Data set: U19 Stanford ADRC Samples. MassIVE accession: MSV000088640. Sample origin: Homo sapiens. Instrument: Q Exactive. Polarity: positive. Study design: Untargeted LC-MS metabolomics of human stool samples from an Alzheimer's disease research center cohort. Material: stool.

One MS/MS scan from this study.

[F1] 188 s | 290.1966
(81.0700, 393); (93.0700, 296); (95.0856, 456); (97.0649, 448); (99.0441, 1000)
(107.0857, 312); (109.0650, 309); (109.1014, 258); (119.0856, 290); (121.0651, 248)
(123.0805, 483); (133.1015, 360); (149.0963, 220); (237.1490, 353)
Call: Likely formula C14H24O5 ([M+NH4]+, ion C14H28NO5+).
Peaks:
m/z 81.0700 C6H9+
m/z 93.0700 C7H9+
m/z 95.0856 C7H11+
m/z 97.0649 C6H9O+
m/z 99.0441 C5H7O2+
m/z 107.0857 C8H11+
m/z 109.0650 C7H9O+
m/z 109.1014 C8H13+
m/z 119.0856 C9H11+
m/z 121.0651 C8H9O+
m/z 123.0805 C8H11O+
m/z 133.1015 C10H13+
m/z 149.0963 C10H13O+
m/z 237.1490 C14H21O3+ loss of 2 H2O + NH3
